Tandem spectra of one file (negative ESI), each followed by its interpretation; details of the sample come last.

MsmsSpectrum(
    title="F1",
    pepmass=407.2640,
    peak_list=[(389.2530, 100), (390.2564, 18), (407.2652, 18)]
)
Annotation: Tentative composition C24H39O3S-. A better scan would help confirm this. Confidence 0.86. Observed at 9.3 min.
Assigned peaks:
- 389.2530 C24H37O2S- (H2O lost)
- 407.2652 C24H39O3S- (precursor)

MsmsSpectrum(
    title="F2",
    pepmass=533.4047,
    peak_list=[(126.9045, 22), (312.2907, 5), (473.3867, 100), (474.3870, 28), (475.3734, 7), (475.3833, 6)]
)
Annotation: Ranked ion formulas (unconfirmed): C29H57O8- 0.09. Observed at 9.3 min.

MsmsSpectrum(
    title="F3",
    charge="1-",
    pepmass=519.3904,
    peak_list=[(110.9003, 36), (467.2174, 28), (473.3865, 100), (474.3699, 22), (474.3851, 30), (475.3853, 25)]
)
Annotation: Tentative composition C28H55O8-. Much of the strong signal is not assigned to this ion. Observed at 9.3 min.

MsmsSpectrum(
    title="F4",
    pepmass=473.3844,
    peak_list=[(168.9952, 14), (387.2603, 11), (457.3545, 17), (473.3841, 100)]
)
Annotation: Tentative composition C27H53O6-. This ion alone may not settle the call. Observed at 9.3 min.

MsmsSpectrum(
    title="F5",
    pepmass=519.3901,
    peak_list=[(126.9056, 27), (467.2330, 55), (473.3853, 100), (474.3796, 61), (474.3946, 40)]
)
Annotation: Tentative composition C28H55O8-. Much of the strong signal is not assigned to this ion. Observed at 9.2 min.

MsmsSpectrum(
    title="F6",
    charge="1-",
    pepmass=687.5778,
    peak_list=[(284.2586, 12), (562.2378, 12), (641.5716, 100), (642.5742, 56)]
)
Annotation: Tentative composition C40H79O8-. A better scan would help confirm this. Confidence 0.86. Observed at 9.4 min.
Assigned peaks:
- 641.5716 C39H77O6- (CH2O2 lost)

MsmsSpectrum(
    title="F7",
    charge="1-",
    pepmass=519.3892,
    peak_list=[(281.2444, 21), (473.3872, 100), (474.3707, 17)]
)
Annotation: Ion formula C28H55O8-; adduct and structure open. A better scan would help confirm this. Observed at 9.3 min.

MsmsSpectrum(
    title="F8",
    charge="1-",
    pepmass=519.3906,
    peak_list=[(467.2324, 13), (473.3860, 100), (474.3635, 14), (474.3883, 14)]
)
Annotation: Ion formula C28H55O8-; adduct and structure open. A better scan would help confirm this. Confidence 0.92. Observed at 9.4 min.
Assigned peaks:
- 473.3860 C27H53O6- (CH2O2 lost)

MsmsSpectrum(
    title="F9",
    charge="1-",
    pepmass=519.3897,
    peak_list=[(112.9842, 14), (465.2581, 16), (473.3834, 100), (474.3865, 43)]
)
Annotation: Ion formula C28H55O8-; adduct and structure open. A better scan would help confirm this. Confidence 0.92. Observed at 9.4 min.
Assigned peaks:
- 473.3834 C27H53O6- (CH2O2 lost)

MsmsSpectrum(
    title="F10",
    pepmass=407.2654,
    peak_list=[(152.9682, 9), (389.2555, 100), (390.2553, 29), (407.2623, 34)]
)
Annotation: Tentative composition C20H39O8-. A better scan would help confirm this. Confidence 0.79. Observed at 9.4 min.
Assigned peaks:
- 152.9682 C2HO8-
- 389.2555 C20H37O7- (H2O lost)
- 407.2623 C20H39O8- (precursor)

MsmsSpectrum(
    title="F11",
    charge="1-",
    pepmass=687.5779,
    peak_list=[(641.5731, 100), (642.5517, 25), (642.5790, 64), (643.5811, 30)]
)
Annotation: Reads as inorganic or metal-containing ion. Confidence 0.80. Observed at 9.3 min.

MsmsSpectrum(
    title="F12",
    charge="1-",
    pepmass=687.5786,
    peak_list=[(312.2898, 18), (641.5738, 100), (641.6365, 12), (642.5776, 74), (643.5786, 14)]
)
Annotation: Tentative composition C40H79O8-. A better scan would help confirm this. Observed at 9.4 min.

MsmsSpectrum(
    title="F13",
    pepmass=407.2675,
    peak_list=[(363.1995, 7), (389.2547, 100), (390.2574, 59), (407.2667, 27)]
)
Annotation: Tentative composition C20H39O8-. A better scan would help confirm this. Confidence 0.79. Observed at 9.4 min.
Assigned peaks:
- 389.2547 C20H37O7- (H2O lost)
- 407.2667 C20H39O8- (precursor)

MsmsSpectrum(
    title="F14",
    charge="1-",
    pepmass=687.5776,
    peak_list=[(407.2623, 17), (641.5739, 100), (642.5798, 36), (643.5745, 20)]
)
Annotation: Reads as inorganic or metal-containing ion. Confidence 0.80. Observed at 9.3 min.

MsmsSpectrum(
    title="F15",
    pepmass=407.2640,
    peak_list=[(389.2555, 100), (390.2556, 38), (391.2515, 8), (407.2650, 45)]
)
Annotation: Ion formula C20H39O8-; adduct and structure open. A better scan would help confirm this. Confidence 0.91. Observed at 9.2 min.
Assigned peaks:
- 389.2555 C20H37O7- (H2O lost)
- 407.2650 C20H39O8- (precursor)

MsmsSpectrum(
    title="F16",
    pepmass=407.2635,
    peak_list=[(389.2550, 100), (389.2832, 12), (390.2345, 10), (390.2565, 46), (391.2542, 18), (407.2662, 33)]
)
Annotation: Tentative composition C24H39O3S-. A better scan would help confirm this. Observed at 9.3 min.

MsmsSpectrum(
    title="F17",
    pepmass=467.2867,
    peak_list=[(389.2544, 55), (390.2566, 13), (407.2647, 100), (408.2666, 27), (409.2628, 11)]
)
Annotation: Tentative composition C22H43O10-. This ion alone may not settle the call. Confidence 0.77. Observed at 9.3 min.
Assigned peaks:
- 389.2544 C20H37O7- (C2H6O3 lost)
- 407.2647 C20H39O8- (C2H4O2 lost)

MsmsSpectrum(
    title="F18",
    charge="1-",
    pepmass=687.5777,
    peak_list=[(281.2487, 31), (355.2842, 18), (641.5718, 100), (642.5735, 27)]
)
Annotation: Tentative composition C40H79O8-. A better scan would help confirm this. Confidence 0.89. Observed at 9.2 min.
Assigned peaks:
- 281.2487 C18H33O2-
- 355.2842 C21H39O4-
- 641.5718 C39H77O6- (CH2O2 lost)

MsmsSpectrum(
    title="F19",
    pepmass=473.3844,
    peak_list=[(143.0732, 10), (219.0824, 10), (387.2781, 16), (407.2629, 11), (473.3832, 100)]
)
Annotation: Tentative composition C27H53O6-. This ion alone may not settle the call. Observed at 9.2 min.

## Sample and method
Instrument: Bruker timsTOF
Sample metadata: run type: blank
Title: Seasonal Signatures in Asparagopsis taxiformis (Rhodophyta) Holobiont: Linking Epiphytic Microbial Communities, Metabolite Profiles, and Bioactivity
